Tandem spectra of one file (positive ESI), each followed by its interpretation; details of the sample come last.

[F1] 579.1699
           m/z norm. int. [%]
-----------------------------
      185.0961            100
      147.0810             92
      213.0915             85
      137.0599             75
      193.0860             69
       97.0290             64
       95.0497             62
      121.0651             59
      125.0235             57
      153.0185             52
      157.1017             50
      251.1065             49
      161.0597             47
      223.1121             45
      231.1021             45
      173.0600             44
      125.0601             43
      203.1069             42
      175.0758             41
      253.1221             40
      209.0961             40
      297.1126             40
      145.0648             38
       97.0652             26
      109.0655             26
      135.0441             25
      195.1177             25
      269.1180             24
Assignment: Fragments with one fitting formula: 157.1017 C12H13+, 137.0599 C8H9O2+, 125.0601 C7H9O2+, 125.0235 C6H5O3+, 121.0651 C8H9O+, 97.0652 C6H9O+, 97.0290 C5H5O2+, 95.0497 C6H7O+. RT = 167 s

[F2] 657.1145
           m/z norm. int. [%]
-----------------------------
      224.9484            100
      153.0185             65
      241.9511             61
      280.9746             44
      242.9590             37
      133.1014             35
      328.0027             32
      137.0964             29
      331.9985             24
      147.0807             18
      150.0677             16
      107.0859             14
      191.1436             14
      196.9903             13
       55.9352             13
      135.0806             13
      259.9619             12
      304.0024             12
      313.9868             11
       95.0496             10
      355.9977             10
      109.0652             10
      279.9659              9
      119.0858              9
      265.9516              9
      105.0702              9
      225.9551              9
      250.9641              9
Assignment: Fragments with one fitting formula: 137.0964 C9H13O+, 135.0806 C9H11O+, 119.0858 C9H11+, 109.0652 C7H9O+, 107.0859 C8H11+, 105.0702 C8H9+, 95.0496 C6H7O+. RT = 165 s

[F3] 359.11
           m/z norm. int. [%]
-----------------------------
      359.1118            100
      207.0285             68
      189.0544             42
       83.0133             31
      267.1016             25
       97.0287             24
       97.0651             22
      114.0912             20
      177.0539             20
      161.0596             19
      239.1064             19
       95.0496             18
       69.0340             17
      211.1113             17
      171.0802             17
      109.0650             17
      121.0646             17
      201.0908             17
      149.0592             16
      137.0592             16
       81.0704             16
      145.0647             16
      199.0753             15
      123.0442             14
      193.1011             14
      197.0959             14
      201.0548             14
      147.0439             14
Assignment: Fragments with one fitting formula: 171.0802 C12H11O+, 123.0442 C7H7O2+, 121.0646 C8H9O+, 114.0912 C6H12NO+, 109.0650 C7H9O+, 97.0651 C6H9O+, 97.0287 C5H5O2+, 95.0496 C6H7O+, 83.0133 C4H3O2+, 81.0704 C6H9+, 69.0340 C4H5O+. RT = 111 s

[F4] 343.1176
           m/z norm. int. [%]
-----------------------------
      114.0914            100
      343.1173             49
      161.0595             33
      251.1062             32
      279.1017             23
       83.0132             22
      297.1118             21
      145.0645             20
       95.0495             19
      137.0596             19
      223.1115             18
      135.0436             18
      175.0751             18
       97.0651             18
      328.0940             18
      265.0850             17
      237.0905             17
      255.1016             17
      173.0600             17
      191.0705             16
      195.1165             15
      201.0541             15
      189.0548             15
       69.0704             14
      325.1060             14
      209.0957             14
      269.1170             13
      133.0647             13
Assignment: Reads as calcium adduct ion (CaC12H28O6Cl+). (p = 0.60). RT = 158 s

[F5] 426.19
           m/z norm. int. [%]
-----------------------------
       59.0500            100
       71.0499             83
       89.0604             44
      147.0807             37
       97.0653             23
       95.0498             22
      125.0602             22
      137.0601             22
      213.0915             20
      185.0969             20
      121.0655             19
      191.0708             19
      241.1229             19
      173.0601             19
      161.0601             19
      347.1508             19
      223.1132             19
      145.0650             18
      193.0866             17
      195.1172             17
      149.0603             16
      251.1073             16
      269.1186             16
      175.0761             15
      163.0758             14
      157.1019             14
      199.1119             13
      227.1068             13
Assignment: Fragments with one fitting formula: 137.0601 C8H9O2+, 125.0602 C7H9O2+, 97.0653 C6H9O+. RT = 166 s

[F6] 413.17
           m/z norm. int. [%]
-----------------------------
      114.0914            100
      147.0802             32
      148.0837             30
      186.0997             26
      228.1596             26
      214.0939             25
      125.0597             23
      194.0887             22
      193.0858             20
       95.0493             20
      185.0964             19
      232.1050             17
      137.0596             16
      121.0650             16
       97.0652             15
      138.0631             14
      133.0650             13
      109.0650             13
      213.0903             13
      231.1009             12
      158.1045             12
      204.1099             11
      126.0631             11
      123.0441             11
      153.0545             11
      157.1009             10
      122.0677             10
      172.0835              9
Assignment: Fragments with one fitting formula: 157.1009 C12H13+, 153.0545 C8H9O3+, 147.0802 C10H11O+, 125.0597 C7H9O2+, 123.0441 C7H7O2+, 121.0650 C8H9O+, 114.0914 C6H12NO+, 109.0650 C7H9O+, 97.0652 C6H9O+, 95.0493 C6H7O+. RT = 132 s

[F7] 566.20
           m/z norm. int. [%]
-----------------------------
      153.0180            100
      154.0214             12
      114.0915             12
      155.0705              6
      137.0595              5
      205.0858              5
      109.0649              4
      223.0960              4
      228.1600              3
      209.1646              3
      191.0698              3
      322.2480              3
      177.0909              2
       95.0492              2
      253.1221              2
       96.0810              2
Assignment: Fragments with one fitting formula: 155.0705 C8H11O3+, 114.0915 C6H12NO+. RT = 177 s

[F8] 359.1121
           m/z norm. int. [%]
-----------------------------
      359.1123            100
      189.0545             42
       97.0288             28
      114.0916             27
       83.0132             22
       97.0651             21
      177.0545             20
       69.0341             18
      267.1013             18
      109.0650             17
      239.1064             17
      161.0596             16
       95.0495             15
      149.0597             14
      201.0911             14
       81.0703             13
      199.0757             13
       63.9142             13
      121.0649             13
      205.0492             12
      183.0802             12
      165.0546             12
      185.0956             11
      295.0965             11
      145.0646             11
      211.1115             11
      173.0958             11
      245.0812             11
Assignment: Fragments with one fitting formula: 173.0958 C12H13O+, 145.0646 C10H9O+, 121.0649 C8H9O+, 114.0916 C6H12NO+, 109.0650 C7H9O+, 97.0651 C6H9O+, 97.0288 C5H5O2+, 95.0495 C6H7O+, 83.0132 C4H3O2+, 81.0703 C6H9+, 69.0341 C4H5O+. RT = 151 s

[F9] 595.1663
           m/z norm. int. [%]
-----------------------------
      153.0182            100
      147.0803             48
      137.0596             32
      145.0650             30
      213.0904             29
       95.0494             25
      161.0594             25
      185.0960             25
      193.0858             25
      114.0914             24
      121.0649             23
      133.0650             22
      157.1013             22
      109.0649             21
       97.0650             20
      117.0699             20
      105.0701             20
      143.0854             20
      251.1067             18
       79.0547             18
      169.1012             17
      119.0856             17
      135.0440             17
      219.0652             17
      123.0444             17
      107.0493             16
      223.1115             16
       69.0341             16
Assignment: Fragments with one fitting formula: 169.1012 C13H13+, 157.1013 C12H13+, 143.0854 C11H11+, 123.0444 C7H7O2+, 121.0649 C8H9O+, 119.0856 C9H11+, 117.0699 C9H9+, 114.0914 C6H12NO+, 109.0649 C7H9O+, 107.0493 C7H7O+, 105.0701 C8H9+, 97.0650 C6H9O+, 95.0494 C6H7O+, 79.0547 C6H7+, 69.0341 C4H5O+. RT = 168 s

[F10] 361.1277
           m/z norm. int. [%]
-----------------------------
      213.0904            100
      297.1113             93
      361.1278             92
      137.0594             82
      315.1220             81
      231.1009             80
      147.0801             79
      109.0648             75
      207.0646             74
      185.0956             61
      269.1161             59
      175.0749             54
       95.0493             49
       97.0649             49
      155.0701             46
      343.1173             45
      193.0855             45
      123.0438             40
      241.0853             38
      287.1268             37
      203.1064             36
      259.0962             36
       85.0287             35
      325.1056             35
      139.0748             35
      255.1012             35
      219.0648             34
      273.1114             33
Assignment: Fragments with one fitting formula: 155.0701 C8H11O3+, 147.0801 C10H11O+, 123.0438 C7H7O2+, 109.0648 C7H9O+, 97.0649 C6H9O+, 95.0493 C6H7O+, 85.0287 C4H5O2+. RT = 129 s

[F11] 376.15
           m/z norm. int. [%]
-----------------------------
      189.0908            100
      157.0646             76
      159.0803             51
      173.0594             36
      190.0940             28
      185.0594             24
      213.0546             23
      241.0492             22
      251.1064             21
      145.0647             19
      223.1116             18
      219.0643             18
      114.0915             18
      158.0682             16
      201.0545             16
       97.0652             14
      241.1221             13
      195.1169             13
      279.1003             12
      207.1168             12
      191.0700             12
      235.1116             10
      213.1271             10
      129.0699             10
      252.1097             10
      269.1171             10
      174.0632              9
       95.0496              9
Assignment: Reads as calcium adduct ion (CaC18H28N2O2S+). (p = 0.62). RT = 158 s

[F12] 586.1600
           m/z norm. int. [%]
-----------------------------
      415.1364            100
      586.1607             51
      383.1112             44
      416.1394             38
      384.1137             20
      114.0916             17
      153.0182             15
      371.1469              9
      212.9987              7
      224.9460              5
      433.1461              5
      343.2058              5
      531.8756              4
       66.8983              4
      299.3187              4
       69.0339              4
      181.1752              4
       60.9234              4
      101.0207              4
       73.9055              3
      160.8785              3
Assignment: C27H30NaO13+; most likely C27H30O13 as [M+Na]+. No structure assigned. The selected precursor is its M+1 isotope peak. (p = 0.82). RT = 169 s

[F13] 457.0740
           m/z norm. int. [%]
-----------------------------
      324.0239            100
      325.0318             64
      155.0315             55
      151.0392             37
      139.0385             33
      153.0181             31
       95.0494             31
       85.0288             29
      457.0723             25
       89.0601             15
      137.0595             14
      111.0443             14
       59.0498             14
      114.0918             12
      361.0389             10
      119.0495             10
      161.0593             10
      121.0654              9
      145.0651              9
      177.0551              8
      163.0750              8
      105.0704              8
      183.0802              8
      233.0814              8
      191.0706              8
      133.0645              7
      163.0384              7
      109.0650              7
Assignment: Fragments with one fitting formula: 139.0385 C7H7O3+, 133.0645 C9H9O+, 121.0654 C8H9O+, 114.0918 C6H12NO+, 111.0443 C6H7O2+, 109.0650 C7H9O+, 105.0704 C8H9+, 95.0494 C6H7O+, 89.0601 C4H9O2+, 85.0288 C4H5O2+. RT = 126 s

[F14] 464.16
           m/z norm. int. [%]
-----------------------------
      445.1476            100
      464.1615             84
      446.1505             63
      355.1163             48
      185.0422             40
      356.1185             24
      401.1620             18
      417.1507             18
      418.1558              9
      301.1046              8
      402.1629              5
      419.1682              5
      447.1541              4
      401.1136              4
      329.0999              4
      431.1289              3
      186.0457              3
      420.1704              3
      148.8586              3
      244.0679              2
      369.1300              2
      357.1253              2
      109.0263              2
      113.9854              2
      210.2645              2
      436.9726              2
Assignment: C21H28NaO10+; most likely C21H28O10 as [M+Na]+. No structure assigned. The selected precursor is its M+1 isotope peak. (p = 0.83). RT = 147 s

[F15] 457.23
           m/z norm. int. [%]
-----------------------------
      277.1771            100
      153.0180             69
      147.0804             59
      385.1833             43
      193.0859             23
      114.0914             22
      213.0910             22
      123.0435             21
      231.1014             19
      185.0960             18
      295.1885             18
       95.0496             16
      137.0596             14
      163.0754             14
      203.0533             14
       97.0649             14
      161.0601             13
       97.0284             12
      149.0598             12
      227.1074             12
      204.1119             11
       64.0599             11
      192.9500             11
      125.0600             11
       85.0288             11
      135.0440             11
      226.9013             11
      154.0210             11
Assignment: Fragments with one fitting formula: 125.0600 C7H9O2+, 114.0914 C6H12NO+, 97.0649 C6H9O+, 97.0284 C5H5O2+, 95.0496 C6H7O+, 85.0288 C4H5O2+. RT = 130 s

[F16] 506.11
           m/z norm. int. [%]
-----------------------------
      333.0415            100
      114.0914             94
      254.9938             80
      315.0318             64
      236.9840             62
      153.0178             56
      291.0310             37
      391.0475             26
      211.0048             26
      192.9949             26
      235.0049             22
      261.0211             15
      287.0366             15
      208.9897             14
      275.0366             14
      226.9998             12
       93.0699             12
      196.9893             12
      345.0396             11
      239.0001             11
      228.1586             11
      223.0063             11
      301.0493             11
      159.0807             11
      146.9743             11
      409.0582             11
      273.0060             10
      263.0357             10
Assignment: Fragments with one fitting formula: 114.0914 C6H12NO+, 93.0699 C7H9+. RT = 169 s

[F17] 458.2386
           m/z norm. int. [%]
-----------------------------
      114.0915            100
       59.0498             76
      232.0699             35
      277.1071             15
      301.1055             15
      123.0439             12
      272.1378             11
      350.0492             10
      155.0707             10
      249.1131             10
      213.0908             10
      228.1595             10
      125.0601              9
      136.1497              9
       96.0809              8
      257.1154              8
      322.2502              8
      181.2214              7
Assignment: Fragments with one fitting formula: 155.0707 C8H11O3+, 125.0601 C7H9O2+, 123.0439 C7H7O2+, 114.0915 C6H12NO+, 96.0809 C6H10N+. RT = 140 s

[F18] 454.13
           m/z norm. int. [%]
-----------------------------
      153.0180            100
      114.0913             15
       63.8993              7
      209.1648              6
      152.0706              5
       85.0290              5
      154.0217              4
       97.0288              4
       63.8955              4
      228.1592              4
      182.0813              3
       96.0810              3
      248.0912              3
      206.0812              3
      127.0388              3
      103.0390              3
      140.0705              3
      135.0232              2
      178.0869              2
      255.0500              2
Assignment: Fragments with one fitting formula: 114.0913 C6H12NO+. RT = 131 s

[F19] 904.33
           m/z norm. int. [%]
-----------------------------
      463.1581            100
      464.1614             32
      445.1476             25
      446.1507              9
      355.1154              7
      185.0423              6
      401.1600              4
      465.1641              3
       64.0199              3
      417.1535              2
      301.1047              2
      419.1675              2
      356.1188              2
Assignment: Tentative composition C42H56NaO20+. The selected precursor is its M+1 isotope peak. (p = 0.79). RT = 146 s

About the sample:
Organism: Euphorbiaceae
MS platform: Q-Exactive Plus
Preparation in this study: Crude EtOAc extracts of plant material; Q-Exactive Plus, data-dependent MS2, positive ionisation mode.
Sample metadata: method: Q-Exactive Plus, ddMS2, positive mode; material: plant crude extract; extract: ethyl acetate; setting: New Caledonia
Study: New Caledonian Euphorbiaceae part1
Tags: euphorbiaceae, new-caledonia
